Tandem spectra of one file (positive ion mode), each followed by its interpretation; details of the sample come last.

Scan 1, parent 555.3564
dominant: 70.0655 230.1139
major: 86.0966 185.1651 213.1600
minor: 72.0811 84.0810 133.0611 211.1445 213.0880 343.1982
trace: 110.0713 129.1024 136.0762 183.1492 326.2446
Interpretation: Fragments with one fitting formula: 86.0966 C5H12N+, 84.0810 C5H10N+, 72.0811 C4H10N+, 70.0655 C4H8N+. Possible markers: 86.0966 (leucine or isoleucine immonium), 70.0655 (proline immonium). No formula scored well. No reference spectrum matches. Retention 4.4 min.

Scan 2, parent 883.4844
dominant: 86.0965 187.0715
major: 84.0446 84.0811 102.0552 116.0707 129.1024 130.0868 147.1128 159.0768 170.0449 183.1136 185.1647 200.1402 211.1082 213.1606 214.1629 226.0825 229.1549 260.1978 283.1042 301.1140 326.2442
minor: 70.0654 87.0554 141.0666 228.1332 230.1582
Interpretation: Fragments with one fitting formula: 159.0768 C6H11N2O3+, 147.1128 C6H15N2O2+, 130.0868 C6H12NO2+, 129.1024 C6H13N2O+, 116.0707 C5H10NO2+, 102.0552 C4H8NO2+, 87.0554 C3H7N2O+, 86.0965 C5H12N+, 84.0811 C5H10N+, 84.0446 C4H6NO+, 70.0654 C4H8N+. Possible markers: 86.0965 (leucine or isoleucine immonium), 84.0811 (lysine or pipecolate immonium), 84.0446 (glutamate or glutamine fragment). No formula scored well. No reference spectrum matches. Retention 5.0 min.

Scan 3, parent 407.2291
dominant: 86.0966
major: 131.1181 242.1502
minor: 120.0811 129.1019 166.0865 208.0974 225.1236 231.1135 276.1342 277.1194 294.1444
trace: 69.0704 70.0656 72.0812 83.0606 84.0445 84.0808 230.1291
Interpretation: [M+H]+ of C20H30N4O5; a weak lead is Leu-Gln-Phe, CC(C)CC(N)C(=O)NC(CCC(N)=O)C(=O)NC(Cc1ccccc1)C(=O)O or something close to it. Likely class: Polypeptides. Confidence 0.52. Retention 4.3 min.
Peak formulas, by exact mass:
  86.0966 C5H12N+
  120.0811 C8H10N+
  129.1019 C6H13N2O+
  131.1181 C6H15N2O+
  166.0865 C9H12NO2+
  208.0974 C11H14NO3+ loss of C9H17N3O2
  225.1236 C11H17N2O3+ loss of C9H14N2O2
  231.1135 C13H15N2O2+ loss of C7H16N2O3
  242.1502 C11H20N3O3+ loss of C9H11NO2
  276.1342 C14H18N3O3+ loss of C6H13NO2
  277.1194 C14H17N2O4+ loss of C6H14N2O
  294.1444 C14H20N3O4+ loss of C6H11NO
Structure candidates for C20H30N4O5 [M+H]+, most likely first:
  Ile-Gln-Phe, CCC(C)C(N)C(=O)NC(CCC(N)=O)C(=O)NC(Cc1ccccc1)C(=O)O: 30%
  Leu-Gln-Phe, CC(C)CC(N)C(=O)NC(CCC(N)=O)C(=O)NC(Cc1ccccc1)C(=O)O: 11%
  other: 59%

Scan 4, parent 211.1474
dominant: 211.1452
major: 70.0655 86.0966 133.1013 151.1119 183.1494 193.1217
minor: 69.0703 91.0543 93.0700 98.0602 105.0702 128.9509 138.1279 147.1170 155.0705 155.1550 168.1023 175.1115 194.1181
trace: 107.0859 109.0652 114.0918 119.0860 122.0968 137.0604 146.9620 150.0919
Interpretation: Neutral losses: C6H6 to 133.1013. Fragments with one fitting formula: 147.1170 C11H15+, 133.1013 C10H13+, 119.0860 C9H11+, 107.0859 C8H11+, 105.0702 C8H9+, 93.0700 C7H9+, 91.0543 C7H7+, 69.0703 C5H9+. No formula scored well. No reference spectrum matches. Retention 4.2 min.

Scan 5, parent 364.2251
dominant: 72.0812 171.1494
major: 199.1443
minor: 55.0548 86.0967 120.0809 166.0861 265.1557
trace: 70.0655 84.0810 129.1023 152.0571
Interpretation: Likely Val-Val-Phe, CC(C)C(N)C(=O)NC(C(=O)NC(Cc1ccccc1)C(=O)O)C(C)C or a close isomer (C19H29N3O4, [M+H]+). Likely class: Polypeptides. Confidence 0.76. Retention 4.1 min.
Peak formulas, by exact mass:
  55.0548 C4H7+
  72.0812 C4H10N+
  86.0967 C5H12N+
  120.0809 C8H10N+
  166.0861 C9H12NO2+ loss of C10H18N2O2
  171.1494 C9H19N2O+ loss of C10H11NO3
  199.1443 C10H19N2O2+ loss of C9H11NO2
  265.1557 C14H21N2O3+ loss of C5H9NO
Structure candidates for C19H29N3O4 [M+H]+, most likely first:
  Val-Val-Phe, CC(C)C(N)C(=O)NC(C(=O)NC(Cc1ccccc1)C(=O)O)C(C)C: 76%
  other: 24%

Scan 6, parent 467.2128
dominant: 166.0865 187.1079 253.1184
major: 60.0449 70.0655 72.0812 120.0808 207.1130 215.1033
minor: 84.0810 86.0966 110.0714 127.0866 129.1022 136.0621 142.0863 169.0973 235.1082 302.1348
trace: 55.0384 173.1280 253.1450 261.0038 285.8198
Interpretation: Fragments with one fitting formula: 169.0973 C8H13N2O2+, 142.0863 C7H12NO2+, 136.0621 C5H6N5+, 129.1022 C6H13N2O+, 127.0866 C6H11N2O+, 120.0808 C8H10N+, 86.0966 C5H12N+, 84.0810 C5H10N+, 72.0812 C4H10N+, 70.0655 C4H8N+, 60.0449 C2H6NO+. Possible markers: 120.0808 (phenylalanine immonium), 70.0655 (proline immonium). No formula scored well. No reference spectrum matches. Retention 4.1 min.

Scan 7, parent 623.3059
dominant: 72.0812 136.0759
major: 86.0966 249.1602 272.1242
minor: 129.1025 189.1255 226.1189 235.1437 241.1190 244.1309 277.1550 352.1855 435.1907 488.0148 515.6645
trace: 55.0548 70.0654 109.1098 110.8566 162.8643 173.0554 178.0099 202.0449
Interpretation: Fragments with one fitting formula: 136.0759 C8H10NO+, 129.1025 C6H13N2O+, 86.0966 C5H12N+, 72.0812 C4H10N+. Possible markers: 136.0759 (tyrosine immonium), 86.0966 (leucine or isoleucine immonium). No formula scored well. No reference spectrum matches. Retention 4.0 min.

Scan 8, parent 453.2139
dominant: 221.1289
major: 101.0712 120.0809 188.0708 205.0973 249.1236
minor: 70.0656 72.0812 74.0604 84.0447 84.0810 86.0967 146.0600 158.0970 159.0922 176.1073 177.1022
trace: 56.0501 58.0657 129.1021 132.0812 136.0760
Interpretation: Likely CC(O)C(N)C(=O)NC(Cc1ccccc1)C(=O)NC(Cc1c[nH]c2ccccc12)C(=O)O or a close isomer (C24H28N4O5, [M+H]+). Likely class: Polypeptides. Confidence 0.74. Retention 5.2 min.
Peak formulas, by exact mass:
  70.0656 C4H8N+
  72.0812 C4H10N+
  74.0604 C3H8NO+
  84.0447 C4H6NO+
  84.0810 C5H10N+
  86.0967 C5H12N+
  101.0712 C4H9N2O+
  120.0809 C8H10N+
  146.0600 C9H8NO+
  158.0970 C11H12N+
  159.0922 C10H11N2+
  176.1073 C11H14NO+
  177.1022 C10H13N2O+
  188.0708 C11H10NO2+
  205.0973 C11H13N2O2+
  221.1289 C12H17N2O2+
  249.1236 C13H17N2O3+
Structure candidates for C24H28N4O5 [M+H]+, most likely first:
  CC(O)C(N)C(=O)NC(Cc1ccccc1)C(=O)NC(Cc1c[nH]c2ccccc12)C(=O)O: 74%
  other: 26%

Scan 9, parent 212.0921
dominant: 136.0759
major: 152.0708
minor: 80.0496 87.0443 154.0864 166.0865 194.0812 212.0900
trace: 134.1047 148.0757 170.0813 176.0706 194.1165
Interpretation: [M+H]+ of C10H13NO4; best candidate, uncertain: 4-[2-(2-hydroxyacetyl)pyrrol-1-yl]butanoic acid, O=C(O)CCCn1cccc1C(=O)CO. Confidence 0.52. Retention 4.2 min.
Peak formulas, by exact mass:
  80.0496 C5H6N+ loss of C5H8O4
  87.0443 C4H7O2+ loss of C6H7NO2
  136.0759 C8H10NO+ loss of C2H4O3
  152.0708 C8H10NO2+ loss of C2H4O2
  154.0864 C8H12NO2+ loss of C2H2O2
  166.0865 C9H12NO2+ loss of CH2O2
  194.0812 C10H12NO3+ loss of H2O
  212.0900 C10H14NO4+ (precursor)
Structure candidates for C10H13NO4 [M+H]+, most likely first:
  4-[2-(2-hydroxyacetyl)pyrrol-1-yl]butanoic acid, O=C(O)CCCn1cccc1C(=O)CO: 52%
  4-[2-formyl-5-(hydroxymethyl)pyrrol-1-yl]butanoic acid, O=Cc1ccc(CO)n1CCCC(=O)O: 5%
  other: 43%

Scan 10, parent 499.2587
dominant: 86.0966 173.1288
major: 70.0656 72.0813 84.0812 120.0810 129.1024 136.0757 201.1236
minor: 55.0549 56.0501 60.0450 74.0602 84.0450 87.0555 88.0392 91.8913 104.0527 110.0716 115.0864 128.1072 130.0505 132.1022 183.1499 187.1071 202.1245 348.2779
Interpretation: Fragments with one fitting formula: 173.1288 C8H17N2O2+, 136.0757 C8H10NO+, 132.1022 C6H14NO2+, 130.0505 C5H8NO3+, 129.1024 C6H13N2O+, 128.1072 C7H14NO+, 120.0810 C8H10N+, 115.0864 C5H11N2O+, 110.0716 C5H8N3+, 88.0392 C3H6NO2+, 87.0555 C3H7N2O+, 86.0966 C5H12N+, 84.0812 C5H10N+, 84.0450 C4H6NO+, 74.0602 C3H8NO+, 72.0813 C4H10N+, 70.0656 C4H8N+, 60.0450 C2H6NO+, 56.0501 C3H6N+, 55.0549 C4H7+. Possible markers: 136.0757 (tyrosine immonium), 120.0810 (phenylalanine immonium), 86.0966 (leucine or isoleucine immonium). Candidate ion formulas, none certain: C23H39N4O6S+, score 0.13; C31H35N2O4+, score 0.11. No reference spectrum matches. Retention 4.9 min.

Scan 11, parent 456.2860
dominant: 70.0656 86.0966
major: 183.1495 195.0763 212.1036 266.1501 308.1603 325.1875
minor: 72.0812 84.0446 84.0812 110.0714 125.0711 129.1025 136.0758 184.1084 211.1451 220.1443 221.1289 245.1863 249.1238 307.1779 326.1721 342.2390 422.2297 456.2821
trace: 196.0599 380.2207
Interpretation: Fragments with one fitting formula: 129.1025 C6H13N2O+, 125.0711 C6H9N2O+, 86.0966 C5H12N+, 84.0812 C5H10N+, 72.0812 C4H10N+, 70.0656 C4H8N+. Possible markers: 86.0966 (leucine or isoleucine immonium), 70.0656 (proline immonium). No formula scored well. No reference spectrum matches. Retention 4.2 min.

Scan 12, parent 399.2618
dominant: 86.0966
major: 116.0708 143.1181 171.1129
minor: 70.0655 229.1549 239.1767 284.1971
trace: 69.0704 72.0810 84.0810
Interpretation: [M+H]+ of C19H34N4O5; a weak lead is Ile-Gly-Leu-Pro, CCC(C)C(N)C(=O)NCC(=O)NC(CC(C)C)C(=O)N1CCCC1C(=O)O or something close to it. Confidence 0.52. Retention 4.5 min.
Peak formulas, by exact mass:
  70.0655 C4H8N+
  86.0966 C5H12N+
  116.0708 C5H10NO2+
  143.1181 C7H15N2O+
  171.1129 C8H15N2O2+
  229.1549 C11H21N2O3+ loss of C8H14N2O2
  239.1767 C13H23N2O2+ loss of C6H12N2O3
  284.1971 C14H26N3O3+ loss of C5H9NO2

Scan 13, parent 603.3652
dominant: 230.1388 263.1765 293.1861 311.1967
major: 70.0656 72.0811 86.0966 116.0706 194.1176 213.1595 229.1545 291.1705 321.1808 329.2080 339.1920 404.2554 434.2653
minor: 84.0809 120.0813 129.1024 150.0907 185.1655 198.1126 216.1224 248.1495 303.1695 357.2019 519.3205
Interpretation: Fragments with one fitting formula: 129.1024 C6H13N2O+, 120.0813 C8H10N+, 116.0706 C5H10NO2+, 86.0966 C5H12N+, 84.0809 C5H10N+, 72.0811 C4H10N+, 70.0656 C4H8N+. Possible markers: 86.0966 (leucine or isoleucine immonium), 70.0656 (proline immonium). Candidate ion formulas, none certain: C33H51N2O8+, score 0.28. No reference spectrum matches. Retention 4.9 min.

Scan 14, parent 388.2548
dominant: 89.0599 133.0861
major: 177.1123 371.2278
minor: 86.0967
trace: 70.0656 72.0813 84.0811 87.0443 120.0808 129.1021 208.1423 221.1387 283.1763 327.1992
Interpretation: Likely Octaethylene glycol, OCCOCCOCCOCCOCCOCCOCCOCCO (C16H34O9, [M+NH4]+). Likely class: Organooxygen compounds. Confidence 0.90. Retention 4.1 min.
Peak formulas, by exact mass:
  89.0599 C4H9O2+ (piece *CCOCCO)
  133.0861 C6H13O3+ (piece *CCOCCOCCO)
  177.1123 C8H17O4+ (piece *CCOCCOCCOCCO)
  371.2278 C16H35O9+ loss of NH3
Structure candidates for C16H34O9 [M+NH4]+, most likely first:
  Octaethylene glycol, OCCOCCOCCOCCOCCOCCOCCOCCO: 90%
  other: 10%

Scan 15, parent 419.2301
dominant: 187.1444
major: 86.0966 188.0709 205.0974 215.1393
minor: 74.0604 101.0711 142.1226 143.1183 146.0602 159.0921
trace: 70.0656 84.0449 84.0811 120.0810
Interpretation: Ion C21H31N4O5+, likely [M+H]+ of C21H30N4O5; structure open. Likely class: Polypeptides. Confidence 1.00. Retention 4.6 min.
Peak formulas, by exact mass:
  74.0604 C3H8NO+
  86.0966 C5H12N+
  101.0711 C4H9N2O+
  142.1226 C8H16NO+
  143.1183 C7H15N2O+
  146.0602 C9H8NO+
  159.0921 C10H11N2+
  187.1444 C9H19N2O2+
  188.0709 C11H10NO2+
  205.0974 C11H13N2O2+
  215.1393 C10H19N2O3+
Structure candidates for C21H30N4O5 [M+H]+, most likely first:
  CC(C)CC(NC(=O)C(N)C(C)O)C(=O)NC(Cc1c[nH]c2ccccc12)C(=O)O: 6%
  CCC(C)C(NC(=O)C(N)C(C)O)C(=O)NC(Cc1c[nH]c2ccccc12)C(=O)O: 5%
  other: 89%

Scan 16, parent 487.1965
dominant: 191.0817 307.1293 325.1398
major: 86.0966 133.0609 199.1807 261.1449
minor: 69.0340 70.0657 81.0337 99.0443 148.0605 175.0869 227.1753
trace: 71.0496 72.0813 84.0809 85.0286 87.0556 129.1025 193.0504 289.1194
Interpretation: Fragments with one fitting formula: 99.0443 C5H7O2+, 86.0966 C5H12N+, 81.0337 C5H5O+, 70.0657 C4H8N+, 69.0340 C4H5O+. Possible markers: 86.0966 (leucine or isoleucine immonium). No formula scored well. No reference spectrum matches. Retention 4.2 min.

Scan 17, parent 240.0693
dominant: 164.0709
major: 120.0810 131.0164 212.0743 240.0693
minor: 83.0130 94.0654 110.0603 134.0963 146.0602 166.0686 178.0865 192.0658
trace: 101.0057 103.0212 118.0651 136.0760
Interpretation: Best ion formula, uncertain: C11H14NO3S+. Confidence 0.58. Retention 5.3 min.
Peak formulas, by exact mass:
  83.0130 C4H3O2+ loss of C7H11NOS
  94.0654 C6H8N+ loss of C5H6O3S
  110.0603 C6H8NO+ loss of C5H6O2S
  120.0810 C8H10N+ loss of C3H4O3S
  131.0164 C5H7O2S+ loss of C6H7NO
  134.0963 C9H12N+ loss of C2H2O3S
  146.0602 C9H8NO+ loss of C2H6O2S
  164.0709 C9H10NO2+ loss of C2H4OS
  166.0686 C9H12NS+ loss of C2H2O3
  178.0865 C10H12NO2+ loss of CH2OS
  192.0658 C10H10NO3+ loss of CH4S
  212.0743 C10H14NO2S+ loss of CO
  240.0693 C11H14NO3S+ (precursor)
Structure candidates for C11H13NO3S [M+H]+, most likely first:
  CSCCC1C(=O)OCc2ccc(C=O)n21: 10%
  other: 90%

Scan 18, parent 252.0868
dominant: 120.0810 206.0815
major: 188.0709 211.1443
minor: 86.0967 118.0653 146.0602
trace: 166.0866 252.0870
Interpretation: Likely n-carboxyacetyl-d-phenylalanine, O=C(O)CC(=O)NC(Cc1ccccc1)C(=O)O (C12H13NO5, [M+H]+). Likely class: Carboxylic acids and derivatives. Confidence 0.75. Retention 4.6 min.
Peak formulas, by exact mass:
  118.0653 C8H8N+ loss of C4H6O5
  120.0810 C8H10N+ phenylalanine immonium
  146.0602 C9H8NO+ loss of C3H6O4
  188.0709 C11H10NO2+ loss of CH2O2 + H2O
  206.0815 C11H12NO3+ loss of CH2O2
  252.0870 C12H14NO5+ (precursor)
Structure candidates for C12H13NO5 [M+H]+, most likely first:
  n-carboxyacetyl-d-phenylalanine, O=C(O)CC(=O)NC(Cc1ccccc1)C(=O)O: 75%
  other: 25%

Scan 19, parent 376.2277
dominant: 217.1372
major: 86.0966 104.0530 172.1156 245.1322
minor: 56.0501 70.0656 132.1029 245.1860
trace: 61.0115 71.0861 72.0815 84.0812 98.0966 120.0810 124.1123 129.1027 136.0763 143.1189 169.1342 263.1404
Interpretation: Fragments with one fitting formula: 86.0966 C5H12N+, 70.0656 C4H8N+, 56.0501 C3H6N+. Possible markers: 86.0966 (leucine or isoleucine immonium). No formula scored well. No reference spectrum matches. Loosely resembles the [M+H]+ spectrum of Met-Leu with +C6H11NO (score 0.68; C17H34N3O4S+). Retention 4.7 min.

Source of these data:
Mass spectrometer: Q Exactive
Sample metadata: extract: methanol-water 1:1; material: Fries; method: reverse phase C18, positive ESI, Q Exactive
Study: Burger ingredients common human diet
Keywords: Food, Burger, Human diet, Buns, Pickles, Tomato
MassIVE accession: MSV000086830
